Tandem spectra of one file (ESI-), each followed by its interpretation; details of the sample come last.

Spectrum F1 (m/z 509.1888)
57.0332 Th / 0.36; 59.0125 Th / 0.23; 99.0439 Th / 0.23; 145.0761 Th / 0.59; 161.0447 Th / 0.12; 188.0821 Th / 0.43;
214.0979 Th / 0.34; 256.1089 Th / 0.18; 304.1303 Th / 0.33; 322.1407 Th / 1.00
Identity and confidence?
Ion C22H29N4O10-, likely [M-H]- of C22H30N4O10; structure open. CE 27.5.

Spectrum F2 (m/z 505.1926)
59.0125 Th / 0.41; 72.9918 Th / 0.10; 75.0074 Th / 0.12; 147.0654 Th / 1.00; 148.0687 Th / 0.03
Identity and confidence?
Composition C22H33O13-; not identified further. CE 27.5.

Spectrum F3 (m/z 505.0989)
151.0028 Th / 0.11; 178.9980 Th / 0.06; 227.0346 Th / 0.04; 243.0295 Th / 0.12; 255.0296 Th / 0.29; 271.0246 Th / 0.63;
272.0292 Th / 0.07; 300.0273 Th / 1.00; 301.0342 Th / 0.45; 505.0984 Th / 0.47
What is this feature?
Tentatively Quercetin-3-O-glucosyl-6''-acetate, CC(=O)OCC1OC(Oc2c(-c3ccc(O)c(O)c3)oc3cc(O)cc(O)c3c2=O)C(O)C(O)C1O or a related isomer (C23H22O13, [M-H]-). CE 27.5.

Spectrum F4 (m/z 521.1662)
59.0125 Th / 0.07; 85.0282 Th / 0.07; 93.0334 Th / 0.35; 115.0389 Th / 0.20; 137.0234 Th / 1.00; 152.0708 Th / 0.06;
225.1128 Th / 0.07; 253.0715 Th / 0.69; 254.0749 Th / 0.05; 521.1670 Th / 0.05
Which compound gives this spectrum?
Ion C25H29O12-, likely [M-H]- of C25H30O12; structure open. CE 27.5.

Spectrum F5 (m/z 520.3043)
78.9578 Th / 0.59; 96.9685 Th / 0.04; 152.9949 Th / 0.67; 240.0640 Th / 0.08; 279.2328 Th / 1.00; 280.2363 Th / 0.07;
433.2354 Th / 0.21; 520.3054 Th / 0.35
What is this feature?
Ion C25H47NO8P-, likely [M-H]- of C25H48NO8P; structure open. CE 27.5.

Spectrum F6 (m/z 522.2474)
59.0125 Th / 0.28; 78.9577 Th / 0.52; 140.0111 Th / 0.15 "C6H4O4-•"; 195.1386 Th / 0.14 "C12H19O2-"; 223.1336 Th / 1.00 "C13H19O3-"; 237.1495 Th / 0.22 "C14H21O3-";
289.1809 Th / 0.17 "C18H25O3-"; 325.2020 Th / 0.60 "C18H29O5- (loss of C5H12NO5P)"; 448.2104 Th / 0.39 "C20H35NO8P- (loss of C3H6O2)"; 522.2475 Th / 0.81 "precursor"
Identity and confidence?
Best ion formula, uncertain: C23H41NO10P-. CE 27.5.

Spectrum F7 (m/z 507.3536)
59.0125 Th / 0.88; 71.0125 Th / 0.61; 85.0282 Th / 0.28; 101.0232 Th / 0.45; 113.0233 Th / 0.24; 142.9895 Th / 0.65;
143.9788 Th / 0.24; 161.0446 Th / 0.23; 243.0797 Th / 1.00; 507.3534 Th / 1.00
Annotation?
Best ion formula, uncertain: C26H51O9-. CE 27.5.

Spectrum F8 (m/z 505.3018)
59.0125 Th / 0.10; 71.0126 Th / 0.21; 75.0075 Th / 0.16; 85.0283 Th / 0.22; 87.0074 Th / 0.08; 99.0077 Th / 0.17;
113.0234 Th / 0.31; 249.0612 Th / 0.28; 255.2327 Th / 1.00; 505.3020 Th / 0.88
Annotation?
Best ion formula, uncertain: C25H45O10-. The call may need more than this one scan. CE 27.5.

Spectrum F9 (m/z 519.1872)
59.0125 Th / 1.00; 93.0333 Th / 0.05; 119.0492 Th / 0.05; 131.0493 Th / 0.11; 237.0918 Th / 0.06 "C16H13O2-"; 249.0918 Th / 0.32 "C17H13O2-";
267.1025 Th / 0.82 "C17H15O3-"; 268.1057 Th / 0.10; 279.1025 Th / 0.45 "C18H15O3-"; 280.1064 Th / 0.06
Identity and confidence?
Composition C26H31O11-; not identified further. CE 27.5.

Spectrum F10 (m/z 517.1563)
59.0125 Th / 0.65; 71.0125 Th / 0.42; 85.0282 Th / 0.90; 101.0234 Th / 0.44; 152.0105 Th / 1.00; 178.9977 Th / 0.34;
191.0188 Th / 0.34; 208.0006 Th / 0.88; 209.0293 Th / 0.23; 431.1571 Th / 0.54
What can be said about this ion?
Neutral losses: C3H2O3 to 431.1571. CE 27.5.

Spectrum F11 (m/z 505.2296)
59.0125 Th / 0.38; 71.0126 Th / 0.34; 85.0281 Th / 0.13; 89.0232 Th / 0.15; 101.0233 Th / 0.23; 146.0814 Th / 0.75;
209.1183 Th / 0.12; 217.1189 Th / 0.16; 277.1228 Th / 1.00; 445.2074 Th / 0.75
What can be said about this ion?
Composition C23H37O12-; not identified further. CE 27.5.

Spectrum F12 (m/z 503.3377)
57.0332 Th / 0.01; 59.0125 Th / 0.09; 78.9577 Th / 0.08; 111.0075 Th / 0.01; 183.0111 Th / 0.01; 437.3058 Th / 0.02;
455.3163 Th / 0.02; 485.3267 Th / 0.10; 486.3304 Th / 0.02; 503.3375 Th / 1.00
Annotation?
Ion C30H47O6-, likely [M-H]- of C30H48O6; structure open. CE 27.5.

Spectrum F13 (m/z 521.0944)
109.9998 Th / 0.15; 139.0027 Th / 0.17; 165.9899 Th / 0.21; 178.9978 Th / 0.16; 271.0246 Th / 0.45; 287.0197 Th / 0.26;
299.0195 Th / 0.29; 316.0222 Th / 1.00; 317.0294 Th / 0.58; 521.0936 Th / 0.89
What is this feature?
Composition C23H21O14-; not identified further. CE 27.5.

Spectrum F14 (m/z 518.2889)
78.9578 Th / 0.13; 152.9950 Th / 0.13; 279.2328 Th / 1.00 "C18H31O2-"; 280.2362 Th / 0.08; 518.2892 Th / 0.15 "precursor"
Annotation?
Tentatively CCCCCC=CCC=CCCCCCCCC(=O)OCC(O)COP(=O)(O)OCCNC(C)=O or a related isomer (C25H46NO8P, [M-H]-). Likely class: Glycerophospholipids. CE 27.5.
Ranked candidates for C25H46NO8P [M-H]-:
- CCCCCC=CCC=CCCCCCCCC(=O)OCC(O)COP(=O)(O)OCCNC(C)=O: 0.42
- CCCCCC=CCC=CCCCCCCCC(=O)OC(CO)COP(=O)(O)OCCNC(C)=O (in silico): 0.04
- something else: 0.54

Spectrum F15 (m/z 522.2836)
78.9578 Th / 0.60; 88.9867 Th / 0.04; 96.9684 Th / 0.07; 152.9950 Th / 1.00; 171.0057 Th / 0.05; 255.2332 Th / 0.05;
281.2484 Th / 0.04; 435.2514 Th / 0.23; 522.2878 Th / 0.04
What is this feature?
Best ion formula, uncertain: C24H45NO9P-. The call may need more than this one scan. CE 27.5.

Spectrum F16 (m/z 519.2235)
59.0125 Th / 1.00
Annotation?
Composition C27H35O10-; not identified further. CE 27.5.

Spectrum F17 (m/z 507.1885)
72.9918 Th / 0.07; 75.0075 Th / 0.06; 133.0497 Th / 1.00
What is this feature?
Tentative formulas, best first: C26H27N4O7- 0.13. CE 27.5.

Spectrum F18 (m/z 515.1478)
59.0125 Th / 0.17; 78.9578 Th / 0.15; 134.0362 Th / 0.16; 135.0441 Th / 0.22; 253.0869 Th / 1.00 "C16H13O3-"; 265.0868 Th / 0.47 "C17H13O3-";
283.0978 Th / 0.20 "C17H15O4-"; 329.1174 Th / 0.31 "C16H22ClO5- (loss of C11H6O3)"; 341.1183 Th / 0.21; 431.1494 Th / 0.16
What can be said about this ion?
Best ion formula, uncertain: C27H28ClO8-. CE 27.5.

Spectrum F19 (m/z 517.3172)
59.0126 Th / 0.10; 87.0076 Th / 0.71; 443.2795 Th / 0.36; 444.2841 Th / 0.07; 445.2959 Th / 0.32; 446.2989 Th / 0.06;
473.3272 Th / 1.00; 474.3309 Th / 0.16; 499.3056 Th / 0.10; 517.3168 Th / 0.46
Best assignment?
Composition C30H45O7-; not identified further. CE 27.5.

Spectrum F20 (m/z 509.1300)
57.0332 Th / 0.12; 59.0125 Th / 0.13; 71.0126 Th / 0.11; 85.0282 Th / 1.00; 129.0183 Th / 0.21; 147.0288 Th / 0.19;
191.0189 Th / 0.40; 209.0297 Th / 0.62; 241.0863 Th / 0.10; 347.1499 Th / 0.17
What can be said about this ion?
Likely metal adduct ion. CE 27.5.

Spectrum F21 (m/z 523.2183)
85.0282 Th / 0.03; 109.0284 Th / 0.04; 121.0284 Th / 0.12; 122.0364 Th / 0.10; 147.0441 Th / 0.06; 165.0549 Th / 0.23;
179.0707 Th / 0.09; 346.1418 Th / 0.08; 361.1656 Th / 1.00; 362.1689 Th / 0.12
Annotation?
Neutral losses: C6H10O5 to 361.1656. Fragments with one fitting formula: 122.0364 C5H4N3O-. CE 27.5.

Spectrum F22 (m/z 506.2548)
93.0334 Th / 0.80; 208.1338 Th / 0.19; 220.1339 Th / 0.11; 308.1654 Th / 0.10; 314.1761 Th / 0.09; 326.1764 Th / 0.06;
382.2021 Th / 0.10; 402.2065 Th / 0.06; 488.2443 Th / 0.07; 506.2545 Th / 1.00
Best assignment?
Ion C30H36NO6-, likely [M-H]- of C30H37NO6; structure open. CE 27.5.

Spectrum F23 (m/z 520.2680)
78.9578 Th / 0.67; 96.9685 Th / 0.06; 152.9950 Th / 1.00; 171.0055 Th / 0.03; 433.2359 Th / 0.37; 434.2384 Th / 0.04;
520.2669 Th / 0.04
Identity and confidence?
Best ion formula, uncertain: C24H43NO9P-. The call may need more than this one scan. CE 27.5.

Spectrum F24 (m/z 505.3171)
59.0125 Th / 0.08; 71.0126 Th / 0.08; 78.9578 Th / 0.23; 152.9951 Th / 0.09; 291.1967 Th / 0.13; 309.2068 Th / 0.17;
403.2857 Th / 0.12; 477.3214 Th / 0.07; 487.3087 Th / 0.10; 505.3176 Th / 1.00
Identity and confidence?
Composition C29H45O7-; not identified further. CE 27.5.

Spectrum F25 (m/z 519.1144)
165.0184 Th / 0.11; 243.0294 Th / 0.07; 271.0247 Th / 0.70; 272.0285 Th / 0.06; 299.0196 Th / 1.00; 300.0250 Th / 0.16;
314.0431 Th / 0.97 "C16H10O7-•"; 315.0504 Th / 0.58; 316.0544 Th / 0.05; 519.1143 Th / 0.71 "precursor"
Annotation?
Tentatively isorhamnetin 3-(6''-acetylgalactoside), COc1cc(-c2oc3cc(O)cc(O)c3c(=O)c2OC2OC(COC(C)=O)C(O)C(O)C2O)ccc1O or a related isomer (C24H24O13, [M-H]-). Likely class: Flavonoids. CE 27.5.
Ranked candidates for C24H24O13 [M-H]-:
- isorhamnetin 3-(6''-acetylgalactoside), COc1cc(-c2oc3cc(O)cc(O)c3c(=O)c2OC2OC(COC(C)=O)C(O)C(O)C2O)ccc1O: 0.20
- something else: 0.80

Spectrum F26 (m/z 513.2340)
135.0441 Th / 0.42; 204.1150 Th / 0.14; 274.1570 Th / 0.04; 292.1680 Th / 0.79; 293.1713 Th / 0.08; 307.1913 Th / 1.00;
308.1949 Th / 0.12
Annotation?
Best ion formula, uncertain: C25H37O11-. CE 27.5.

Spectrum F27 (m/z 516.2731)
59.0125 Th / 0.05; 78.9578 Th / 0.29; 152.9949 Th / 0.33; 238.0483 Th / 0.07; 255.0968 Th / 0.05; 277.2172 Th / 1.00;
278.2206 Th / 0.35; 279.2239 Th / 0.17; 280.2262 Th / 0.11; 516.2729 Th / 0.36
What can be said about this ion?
Ion C25H43NO8P-, likely [M-H]- of C25H44NO8P; structure open. CE 27.5.

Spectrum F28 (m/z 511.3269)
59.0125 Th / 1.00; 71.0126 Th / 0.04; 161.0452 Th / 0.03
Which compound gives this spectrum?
Composition C28H47O8-; not identified further. CE 27.5.

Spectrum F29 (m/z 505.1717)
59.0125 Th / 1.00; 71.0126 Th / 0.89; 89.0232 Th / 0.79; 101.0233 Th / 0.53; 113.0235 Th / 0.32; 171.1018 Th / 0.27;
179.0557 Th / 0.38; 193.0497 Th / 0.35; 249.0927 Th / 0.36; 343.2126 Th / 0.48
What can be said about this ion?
Unassigned. CE 27.5.

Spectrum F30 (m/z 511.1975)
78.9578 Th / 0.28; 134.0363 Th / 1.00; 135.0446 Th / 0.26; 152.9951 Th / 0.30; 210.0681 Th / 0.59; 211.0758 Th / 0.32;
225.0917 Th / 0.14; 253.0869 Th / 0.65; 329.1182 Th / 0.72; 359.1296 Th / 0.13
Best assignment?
No annotation. CE 27.5.

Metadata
Study organism: Cucurbita moschata
Instrument: Q Exactive
Data set: Reference metabolome of Cucurbita moschata, several tissues, redundant spectra removed
